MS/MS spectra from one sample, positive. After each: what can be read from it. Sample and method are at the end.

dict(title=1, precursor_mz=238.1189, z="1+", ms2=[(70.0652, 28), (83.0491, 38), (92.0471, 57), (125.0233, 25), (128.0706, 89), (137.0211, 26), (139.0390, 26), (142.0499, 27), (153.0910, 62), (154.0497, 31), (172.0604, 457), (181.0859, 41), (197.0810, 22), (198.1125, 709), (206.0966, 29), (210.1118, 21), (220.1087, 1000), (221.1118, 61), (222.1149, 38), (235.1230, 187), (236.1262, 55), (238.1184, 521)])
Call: Tentative composition C11H16N3O3+. A better scan would help confirm this. Observed at 2.5 min.
Fragment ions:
128.0706 = C6H10NO2+ (loss of C5H6N2O)
153.0910 = C9H13O2+ (loss of C2H3N3O)
181.0859 = C10H13O3+ (loss of CH3N3)
198.1125 = C10H16NO3+ (loss of CN2)
220.1087 = C11H14N3O2+ (loss of H2O)
238.1184 = C11H16N3O3+ (precursor)

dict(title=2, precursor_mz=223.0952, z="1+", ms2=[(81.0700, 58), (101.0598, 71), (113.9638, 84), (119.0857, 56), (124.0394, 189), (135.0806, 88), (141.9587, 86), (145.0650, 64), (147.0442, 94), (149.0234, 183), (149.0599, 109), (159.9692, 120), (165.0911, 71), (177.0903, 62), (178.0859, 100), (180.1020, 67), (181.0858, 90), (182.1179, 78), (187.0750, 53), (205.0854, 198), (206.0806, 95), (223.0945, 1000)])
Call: Precursor loses H2O to 205.0854, 2 H2O to 187.0750, C2H2O to 181.0858, CH2O2 to 177.0903. Low-mass fragments fit 165.0911 C10H13O2+, 135.0806 C9H11O+, 119.0857 C9H11+, 101.0598 C5H9O2+, 81.0700 C6H9+. Formula: undetermined. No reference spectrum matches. Observed at 2.5 min.

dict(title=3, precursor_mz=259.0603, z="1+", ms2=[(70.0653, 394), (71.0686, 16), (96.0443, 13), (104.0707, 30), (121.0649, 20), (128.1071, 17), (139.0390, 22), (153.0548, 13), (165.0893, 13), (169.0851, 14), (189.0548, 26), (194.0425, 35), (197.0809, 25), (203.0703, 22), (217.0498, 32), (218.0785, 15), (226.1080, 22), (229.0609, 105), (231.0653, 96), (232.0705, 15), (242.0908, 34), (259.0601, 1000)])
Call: Precursor loses CO to 231.0653. Low-mass fragments fit 139.0390 C7H7O3+, 121.0649 C8H9O+, 104.0707 C4H10NO2+, 70.0653 C4H8N+. Possible markers: 70.0653 (proline immonium). Formula: undetermined. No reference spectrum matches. Observed at 2.5 min.

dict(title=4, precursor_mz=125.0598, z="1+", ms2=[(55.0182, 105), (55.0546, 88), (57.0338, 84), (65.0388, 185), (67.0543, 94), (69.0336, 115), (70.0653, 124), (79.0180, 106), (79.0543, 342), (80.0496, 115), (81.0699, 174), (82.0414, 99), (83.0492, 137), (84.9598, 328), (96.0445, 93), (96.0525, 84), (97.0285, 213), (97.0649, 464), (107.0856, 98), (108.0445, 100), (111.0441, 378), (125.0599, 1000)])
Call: Precursor loses CO to 97.0649, C2H4 to 97.0285, CH2O2 to 79.0543, C2H4O2 to 65.0388. Low-mass fragments fit 111.0441 C6H7O2+, 97.0649 C6H9O+, 97.0285 C5H5O2+, 96.0445 C5H6NO+, 83.0492 C5H7O+, 81.0699 C6H9+, 80.0496 C5H6N+, 79.0543 C6H7+, 79.0180 C5H3O+, 69.0336 C4H5O+, 67.0543 C5H7+, 65.0388 C5H5+, 57.0338 C3H5O+, 55.0546 C4H7+, 55.0182 C3H3O+. Formula: undetermined. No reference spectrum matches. Observed at 2.5 min.

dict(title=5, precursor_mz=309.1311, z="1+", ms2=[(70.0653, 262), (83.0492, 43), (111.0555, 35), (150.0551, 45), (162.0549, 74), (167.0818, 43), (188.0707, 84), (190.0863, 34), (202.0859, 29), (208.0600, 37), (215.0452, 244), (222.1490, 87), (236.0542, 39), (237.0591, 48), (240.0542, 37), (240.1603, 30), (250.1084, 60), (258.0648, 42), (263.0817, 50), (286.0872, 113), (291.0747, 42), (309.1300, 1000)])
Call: Low-mass fragments fit 167.0818 C8H11N2O2+, 111.0555 C5H7N2O+, 83.0492 C5H7O+, 70.0653 C4H8N+. Possible markers: 70.0653 (proline immonium). Formula: undetermined. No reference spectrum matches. Observed at 2.5 min.

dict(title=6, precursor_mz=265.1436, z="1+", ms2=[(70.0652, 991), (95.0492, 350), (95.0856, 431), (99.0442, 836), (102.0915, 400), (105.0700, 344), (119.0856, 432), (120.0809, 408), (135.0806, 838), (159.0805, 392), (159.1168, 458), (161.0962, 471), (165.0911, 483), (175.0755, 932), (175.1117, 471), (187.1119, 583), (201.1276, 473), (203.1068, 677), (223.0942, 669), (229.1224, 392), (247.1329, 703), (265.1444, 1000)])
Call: Precursor loses H2O to 247.1329, 2 H2O to 229.1224, CH2O2 + H2O to 201.1276, C6H10O4 to 119.0856. Low-mass fragments fit 165.0911 C10H13O2+, 159.1168 C12H15+, 135.0806 C9H11O+, 120.0809 C8H10N+, 119.0856 C9H11+, 105.0700 C8H9+, 102.0915 C5H12NO+, 99.0442 C5H7O2+, 95.0856 C7H11+, 95.0492 C6H7O+, 70.0652 C4H8N+. Possible markers: 120.0809 (phenylalanine immonium), 70.0652 (proline immonium). Formula: undetermined. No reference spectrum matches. Observed at 2.5 min.

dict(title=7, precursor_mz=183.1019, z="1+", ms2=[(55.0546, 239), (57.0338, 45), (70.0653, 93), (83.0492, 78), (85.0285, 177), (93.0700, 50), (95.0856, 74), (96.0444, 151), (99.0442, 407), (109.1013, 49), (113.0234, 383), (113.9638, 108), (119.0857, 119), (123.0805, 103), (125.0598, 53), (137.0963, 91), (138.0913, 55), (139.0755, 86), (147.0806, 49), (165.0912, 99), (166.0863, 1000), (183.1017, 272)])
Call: C10H15O3+; most likely C10H14O3 as [M+H]+. No structure assigned. Observed at 2.5 min.
Fragment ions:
55.0546 = C4H7+ (loss of C6H8O3)
57.0338 = C3H5O+ (loss of C7H10O2)
83.0492 = C5H7O+ (loss of C5H8O2)
85.0285 = C4H5O2+ (loss of C6H10O)
93.0700 = C7H9+ (loss of C3H6O3)
95.0856 = C7H11+ (loss of C3H4O3)
99.0442 = C5H7O2+ (loss of C5H8O)
109.1013 = C8H13+ (loss of C2H2O3)
113.0234 = C5H5O3+ (loss of C5H10)
119.0857 = C9H11+ (loss of CH2O2 + H2O)
123.0805 = C8H11O+ (loss of C2H4O2)
125.0598 = C7H9O2+ (loss of C3H6O)
137.0963 = C9H13O+ (loss of CH2O2)
139.0755 = C8H11O2+ (loss of C2H4O)
147.0806 = C10H11O+ (loss of 2 H2O)
165.0912 = C10H13O2+ (loss of H2O)
183.1017 = C10H15O3+ (precursor)

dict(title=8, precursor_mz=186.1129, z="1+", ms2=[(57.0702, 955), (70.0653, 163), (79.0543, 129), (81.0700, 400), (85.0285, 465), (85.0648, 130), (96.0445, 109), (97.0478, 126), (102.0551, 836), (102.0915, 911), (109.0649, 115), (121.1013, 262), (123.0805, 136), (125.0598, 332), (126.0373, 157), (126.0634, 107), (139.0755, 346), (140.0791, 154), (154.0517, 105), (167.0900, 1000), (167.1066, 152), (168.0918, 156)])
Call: C9H16NO3+; most likely C9H15NO3 as [M+H]+. No structure assigned. Observed at 2.6 min.
Structure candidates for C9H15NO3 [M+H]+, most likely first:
CC(=O)CC(=O)NC(=O)CC(C)C (in silico): 0.07
2-methyl-N-(3-oxobutanoyl)butanamide, CCC(C)C(=O)NC(=O)CC(C)=O: 0.06
N-(3-oxobutanoyl)pentanamide, CCCCC(=O)NC(=O)CC(C)=O: 0.04
not listed: 0.83
Fragment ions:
57.0702 = C4H9+ (loss of C5H7NO3)
70.0653 = C4H8N+ (loss of C5H8O3)
79.0543 = C6H7+ (loss of C3H9NO3)
81.0700 = C6H9+ (loss of C3H7NO3)
85.0285 = C4H5O2+ (loss of C5H11NO)
85.0648 = C5H9O+ (loss of C4H7NO2)
96.0445 = C5H6NO+ (loss of C4H10O2)
102.0551 = C4H8NO2+ (loss of C5H8O)
102.0915 = C5H12NO+ (loss of C4H4O2)
109.0649 = C7H9O+ (loss of C2H7NO2)
123.0805 = C8H11O+ (loss of CH5NO2)
125.0598 = C7H9O2+ (loss of C2H7NO)
139.0755 = C8H11O2+ (loss of CH5NO)

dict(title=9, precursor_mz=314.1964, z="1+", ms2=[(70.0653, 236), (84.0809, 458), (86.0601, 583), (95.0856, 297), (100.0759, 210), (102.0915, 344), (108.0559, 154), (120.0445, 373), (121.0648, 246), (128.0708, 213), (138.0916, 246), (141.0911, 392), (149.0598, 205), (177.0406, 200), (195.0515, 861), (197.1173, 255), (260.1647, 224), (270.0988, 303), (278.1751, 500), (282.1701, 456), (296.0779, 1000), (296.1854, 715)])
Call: C16H28NO5+; most likely C16H27NO5 as [M+H]+. No structure assigned. Observed at 2.6 min.
Fragment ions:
70.0653 = C4H8N+
84.0809 = C5H10N+
86.0601 = C4H8NO+
95.0856 = C7H11+
100.0759 = C5H10NO+
102.0915 = C5H12NO+
120.0445 = C7H6NO+ (loss of C9H22O4)
121.0648 = C8H9O+ (loss of C8H19NO4)
128.0708 = C6H10NO2+ (loss of C10H18O3)
138.0916 = C8H12NO+ (loss of C8H16O4)
141.0911 = C8H13O2+ (loss of C8H15NO3)
149.0598 = C9H9O2+ (loss of C7H19NO3)
197.1173 = C11H17O3+ (loss of C5H11NO2)
260.1647 = C16H22NO2+ (loss of 3 H2O)
278.1751 = C16H24NO3+ (loss of 2 H2O)
282.1701 = C15H24NO4+ (loss of CH4O)
296.1854 = C16H26NO4+ (loss of H2O)

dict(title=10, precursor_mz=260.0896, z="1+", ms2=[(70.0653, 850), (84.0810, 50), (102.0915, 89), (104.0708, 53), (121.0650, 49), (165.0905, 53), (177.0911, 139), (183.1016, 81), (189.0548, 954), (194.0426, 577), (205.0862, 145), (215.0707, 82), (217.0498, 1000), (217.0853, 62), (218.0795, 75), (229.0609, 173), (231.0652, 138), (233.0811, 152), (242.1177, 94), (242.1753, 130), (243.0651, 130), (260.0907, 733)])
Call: Tentative composition C12H15NNaO4+. A better scan would help confirm this. Observed at 2.6 min.
Structure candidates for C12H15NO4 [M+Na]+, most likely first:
Ethopabate, CCOc1cc(NC(C)=O)ccc1C(=O)OC: 0.18
not listed: 0.82
Fragment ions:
70.0653 = C4H8N+ (loss of C8H7NaO4)
84.0810 = C5H10N+ (loss of C7H5NaO4)
102.0915 = C5H12NO+ (loss of C7H3NaO3)
104.0708 = C4H10NO2+ (loss of C8H5NaO2)
121.0650 = C8H9O+ (loss of C4H6NNaO3)
165.0905 = C10H13O2+ (loss of C2H2NNaO2)
177.0911 = C11H13O2+ (loss of CH2NNaO2)
183.1016 = C10H15O3+ (loss of C2NNaO)
189.0548 = C11H9O3+ (loss of CH6NNaO)
194.0426 = C7H9NNaO4+ (loss of C5H6)
205.0862 = C12H13O3+ (loss of H2NNaO)
218.0795 = C10H13NNaO3+ (loss of C2H2O)
260.0907 = C12H15NNaO4+ (precursor)

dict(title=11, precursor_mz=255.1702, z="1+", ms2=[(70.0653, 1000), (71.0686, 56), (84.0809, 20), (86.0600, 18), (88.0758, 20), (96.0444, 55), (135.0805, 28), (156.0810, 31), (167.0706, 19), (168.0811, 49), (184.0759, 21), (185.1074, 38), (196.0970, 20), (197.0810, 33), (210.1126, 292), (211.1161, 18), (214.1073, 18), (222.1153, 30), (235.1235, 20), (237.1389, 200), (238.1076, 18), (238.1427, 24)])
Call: C13H23N2O3+; most likely C13H19NO3 as [M+NH4]+. No structure assigned. Observed at 2.6 min.
Fragment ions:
70.0653 = C4H8N+ (loss of C9H15NO3)
96.0444 = C5H6NO+ (loss of C8H17NO2)
210.1126 = C11H16NO3+ (loss of C2H7N)

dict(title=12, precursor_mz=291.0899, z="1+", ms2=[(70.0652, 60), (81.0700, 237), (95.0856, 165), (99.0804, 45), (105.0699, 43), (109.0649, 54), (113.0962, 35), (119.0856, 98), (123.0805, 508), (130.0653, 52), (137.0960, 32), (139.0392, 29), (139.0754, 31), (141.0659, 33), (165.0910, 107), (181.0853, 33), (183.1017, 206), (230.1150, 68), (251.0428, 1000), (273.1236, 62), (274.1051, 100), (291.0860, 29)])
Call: C12H19O6S+; most likely C12H18O6S as [M+H]+. No structure assigned. A better scan would help confirm this. Observed at 2.6 min.
Fragment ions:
81.0700 = C6H9+
95.0856 = C7H11+ (loss of C5H8O6S)
99.0804 = C6H11O+ (loss of C6H8O5S)
105.0699 = C8H9+ (loss of C4H10O6S)
109.0649 = C7H9O+ (loss of C5H10O5S)
119.0856 = C9H11+ (loss of C3H8O6S)
123.0805 = C8H11O+ (loss of C4H8O5S)
165.0910 = C10H13O2+ (loss of C2H6O4S)
183.1017 = C10H15O3+ (loss of C2H4O3S)

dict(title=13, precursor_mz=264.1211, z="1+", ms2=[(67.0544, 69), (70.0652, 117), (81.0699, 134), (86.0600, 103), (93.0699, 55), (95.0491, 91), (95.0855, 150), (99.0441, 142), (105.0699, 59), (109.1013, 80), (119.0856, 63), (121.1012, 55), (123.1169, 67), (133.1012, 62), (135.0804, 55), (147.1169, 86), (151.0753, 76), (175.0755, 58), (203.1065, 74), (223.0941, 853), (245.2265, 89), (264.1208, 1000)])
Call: Tentative composition C12H19NNaO4+. This ion alone may not settle the call. Observed at 2.6 min.
Fragment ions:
67.0544 = C5H7+ (loss of C7H12NNaO4)
70.0652 = C4H8N+ (loss of C8H11NaO4)
81.0699 = C6H9+ (loss of C6H10NNaO4)
86.0600 = C4H8NO+ (loss of C8H11NaO3)
93.0699 = C7H9+ (loss of C5H10NNaO4)
95.0491 = C6H7O+ (loss of C6H12NNaO3)
95.0855 = C7H11+ (loss of C5H8NNaO4)
99.0441 = C5H7O2+ (loss of C7H12NNaO2)
105.0699 = C8H9+ (loss of C4H10NNaO4)
109.1013 = C8H13+ (loss of C4H6NNaO4)
119.0856 = C9H11+ (loss of C3H8NNaO4)
121.1012 = C9H13+ (loss of C3H6NNaO4)
123.1169 = C9H15+ (loss of C3H4NNaO4)
133.1012 = C10H13+ (loss of C2H6NNaO4)
135.0804 = C9H11O+ (loss of C3H8NNaO3)
147.1169 = C11H15+ (loss of CH4NNaO4)
151.0753 = C9H11O2+ (loss of C3H8NNaO2)
175.0755 = C11H11O2+ (loss of CH8NNaO2)
223.0941 = C10H16NaO4+ (loss of C2H3N)
264.1208 = C12H19NNaO4+ (precursor)

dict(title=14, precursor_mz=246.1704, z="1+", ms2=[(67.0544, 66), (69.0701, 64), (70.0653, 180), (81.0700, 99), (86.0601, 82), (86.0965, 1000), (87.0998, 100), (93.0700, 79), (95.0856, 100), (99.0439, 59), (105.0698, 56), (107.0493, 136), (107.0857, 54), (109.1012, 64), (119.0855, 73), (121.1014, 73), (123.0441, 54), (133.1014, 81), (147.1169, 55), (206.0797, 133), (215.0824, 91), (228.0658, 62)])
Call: Tentative composition C12H24NO4+. Observed at 2.6 min.
Fragment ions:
67.0544 = C5H7+ (loss of C7H17NO4)
69.0701 = C5H9+ (loss of C7H15NO4)
70.0653 = C4H8N+ (loss of C8H16O4)
81.0700 = C6H9+ (loss of C6H15NO4)
86.0601 = C4H8NO+ (loss of C8H16O3)
86.0965 = C5H12N+ (loss of C7H12O4)
93.0700 = C7H9+ (loss of C5H15NO4)
95.0856 = C7H11+ (loss of C5H13NO4)
99.0439 = C5H7O2+ (loss of C7H17NO2)
105.0698 = C8H9+ (loss of C4H15NO4)
107.0493 = C7H7O+ (loss of C5H17NO3)
107.0857 = C8H11+ (loss of C4H13NO4)
109.1012 = C8H13+ (loss of C4H11NO4)
119.0855 = C9H11+ (loss of C3H13NO4)
121.1014 = C9H13+ (loss of C3H11NO4)
123.0441 = C7H7O2+ (loss of C5H17NO2)
133.1014 = C10H13+ (loss of C2H11NO4)
147.1169 = C11H15+ (loss of CH9NO4)

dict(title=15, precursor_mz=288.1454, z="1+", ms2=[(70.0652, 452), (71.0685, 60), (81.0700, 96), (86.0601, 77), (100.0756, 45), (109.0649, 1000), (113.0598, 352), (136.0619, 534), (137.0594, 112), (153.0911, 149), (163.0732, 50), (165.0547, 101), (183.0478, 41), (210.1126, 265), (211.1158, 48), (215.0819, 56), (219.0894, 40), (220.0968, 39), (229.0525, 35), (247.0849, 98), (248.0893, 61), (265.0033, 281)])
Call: Low-mass fragments fit 153.0911 C9H13O2+, 136.0619 C5H6N5+, 113.0598 C6H9O2+, 109.0649 C7H9O+, 86.0601 C4H8NO+, 81.0700 C6H9+, 70.0652 C4H8N+. Possible markers: 136.0619 (protonated adenine), 70.0652 (proline immonium). Formula candidates: C14H18N5O2+ 0.42. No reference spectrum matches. Observed at 2.6 min.

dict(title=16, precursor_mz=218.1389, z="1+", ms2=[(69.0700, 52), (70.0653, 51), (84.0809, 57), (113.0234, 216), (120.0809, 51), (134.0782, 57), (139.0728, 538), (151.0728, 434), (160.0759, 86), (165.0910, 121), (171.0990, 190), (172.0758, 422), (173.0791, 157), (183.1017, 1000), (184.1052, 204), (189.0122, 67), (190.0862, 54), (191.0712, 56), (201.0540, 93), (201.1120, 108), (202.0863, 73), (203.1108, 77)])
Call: Composition C10H20NO4+; not identified further. Much of the strong signal is not assigned to this ion. Observed at 2.7 min.

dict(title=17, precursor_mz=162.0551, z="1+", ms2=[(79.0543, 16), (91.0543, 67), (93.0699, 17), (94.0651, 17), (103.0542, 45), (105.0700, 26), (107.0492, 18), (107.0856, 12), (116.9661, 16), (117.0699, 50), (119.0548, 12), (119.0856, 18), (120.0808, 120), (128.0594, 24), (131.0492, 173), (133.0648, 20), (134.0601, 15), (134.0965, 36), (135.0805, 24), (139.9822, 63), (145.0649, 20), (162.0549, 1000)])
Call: Tentative composition C9H8NO2+. Observed at 2.7 min.

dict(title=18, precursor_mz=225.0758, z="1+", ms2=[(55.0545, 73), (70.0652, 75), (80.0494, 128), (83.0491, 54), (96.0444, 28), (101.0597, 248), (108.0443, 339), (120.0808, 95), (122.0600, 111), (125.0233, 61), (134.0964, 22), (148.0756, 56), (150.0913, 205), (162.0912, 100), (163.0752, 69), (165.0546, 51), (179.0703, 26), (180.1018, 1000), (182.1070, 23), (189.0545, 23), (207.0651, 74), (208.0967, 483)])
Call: Composition C11H13O5+; not identified further. A better scan would help confirm this. Much of the strong signal is not assigned to this ion. Observed at 2.7 min.

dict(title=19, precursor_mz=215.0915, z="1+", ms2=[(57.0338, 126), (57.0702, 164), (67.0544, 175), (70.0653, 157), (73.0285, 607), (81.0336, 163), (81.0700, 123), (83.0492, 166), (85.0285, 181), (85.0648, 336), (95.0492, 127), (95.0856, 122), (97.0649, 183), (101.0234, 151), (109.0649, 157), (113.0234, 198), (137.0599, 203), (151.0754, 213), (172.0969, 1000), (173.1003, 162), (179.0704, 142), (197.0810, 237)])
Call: Precursor loses H2O to 197.0810, 2 H2O to 179.0704, CH2O2 + H2O to 151.0754, C5H8O4 to 83.0492. Low-mass fragments fit 137.0599 C8H9O2+, 113.0234 C5H5O3+, 109.0649 C7H9O+, 101.0234 C4H5O3+, 97.0649 C6H9O+, 95.0856 C7H11+, 95.0492 C6H7O+, 85.0648 C5H9O+, 85.0285 C4H5O2+, 83.0492 C5H7O+, 81.0700 C6H9+, 81.0336 C5H5O+, 73.0285 C3H5O2+, 70.0653 C4H8N+, 67.0544 C5H7+, 57.0702 C4H9+, 57.0338 C3H5O+. Possible markers: 70.0653 (proline immonium). Formula: undetermined. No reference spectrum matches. Observed at 2.7 min.

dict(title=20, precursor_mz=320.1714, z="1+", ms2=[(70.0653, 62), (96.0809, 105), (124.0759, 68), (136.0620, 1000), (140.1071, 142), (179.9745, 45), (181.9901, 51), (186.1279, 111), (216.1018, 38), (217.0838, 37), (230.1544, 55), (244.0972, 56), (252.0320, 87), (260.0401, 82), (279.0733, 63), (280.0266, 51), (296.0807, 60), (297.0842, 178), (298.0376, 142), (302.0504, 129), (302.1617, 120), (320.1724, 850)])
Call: Tentative composition C15H22N5O3+. A better scan would help confirm this. Observed at 2.7 min.
Fragment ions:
70.0653 = C4H8N+
96.0809 = C6H10N+
124.0759 = C7H10NO+ (loss of C8H12N4O2)
136.0620 = C5H6N5+ (loss of C10H16O3)
140.1071 = C8H14NO+ (loss of C7H8N4O2)
186.1279 = C13H16N+ (loss of C2H6N4O3)
302.1617 = C15H20N5O2+ (loss of H2O)
320.1724 = C15H22N5O3+ (precursor)

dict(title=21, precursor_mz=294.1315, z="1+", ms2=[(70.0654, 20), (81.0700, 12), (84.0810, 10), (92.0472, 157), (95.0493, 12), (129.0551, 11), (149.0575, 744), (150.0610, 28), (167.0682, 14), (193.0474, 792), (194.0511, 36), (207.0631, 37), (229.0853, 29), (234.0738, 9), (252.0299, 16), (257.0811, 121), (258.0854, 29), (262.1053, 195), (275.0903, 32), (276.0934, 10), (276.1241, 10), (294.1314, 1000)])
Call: C13H21NNaO5+; most likely C13H21NO5 as [M+Na]+. No structure assigned. This ion alone may not settle the call. Observed at 2.8 min.
Fragment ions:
92.0472 = C4H7NNa+
149.0575 = C7H10NaO2+ (loss of C6H11NO3)
193.0474 = C8H10NaO4+ (loss of C5H11NO)
207.0631 = C9H12NaO4+ (loss of C4H9NO)
262.1053 = C12H17NNaO4+ (loss of CH4O)
294.1314 = C13H21NNaO5+ (precursor)

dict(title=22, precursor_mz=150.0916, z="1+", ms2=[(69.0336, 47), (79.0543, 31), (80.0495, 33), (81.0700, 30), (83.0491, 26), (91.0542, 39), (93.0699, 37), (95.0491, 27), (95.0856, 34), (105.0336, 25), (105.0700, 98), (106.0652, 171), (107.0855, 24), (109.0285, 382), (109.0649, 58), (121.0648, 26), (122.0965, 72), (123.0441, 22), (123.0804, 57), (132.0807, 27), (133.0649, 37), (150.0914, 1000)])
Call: Composition C9H12NO+; not identified further. Observed at 2.8 min.
Fragment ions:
69.0336 = C4H5O+ (loss of C5H7N)
79.0543 = C6H7+ (loss of C3H5NO)
80.0495 = C5H6N+ (loss of C4H6O)
81.0700 = C6H9+ (loss of C3H3NO)
83.0491 = C5H7O+ (loss of C4H5N)
91.0542 = C7H7+ (loss of C2H5NO)
93.0699 = C7H9+ (loss of C2H3NO)
95.0491 = C6H7O+ (loss of C3H5N)
95.0856 = C7H11+ (loss of C2HNO)
105.0336 = C7H5O+ (loss of C2H7N)
105.0700 = C8H9+ (loss of CH3NO)
106.0652 = C7H8N+ (loss of C2H4O)
107.0855 = C8H11+ (loss of HNCO)
109.0649 = C7H9O+ (loss of C2H3N)
121.0648 = C8H9O+ (loss of CH3N)
122.0965 = C8H12N+ (loss of CO)
123.0804 = C8H11O+ (loss of HCN)
132.0807 = C9H10N+ (loss of H2O)
133.0649 = C9H9O+ (loss of NH3)
150.0914 = C9H12NO+ (precursor)

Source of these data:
Organism listed for the study: Alternaria
Instrument: Q Exactive
Study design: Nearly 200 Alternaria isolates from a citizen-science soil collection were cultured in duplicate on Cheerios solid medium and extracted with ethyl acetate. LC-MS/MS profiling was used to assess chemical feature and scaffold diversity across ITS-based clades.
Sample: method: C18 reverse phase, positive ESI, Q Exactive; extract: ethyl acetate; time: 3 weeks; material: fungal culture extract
Project: Chemical and Genetic Fungal Diversity
Accession: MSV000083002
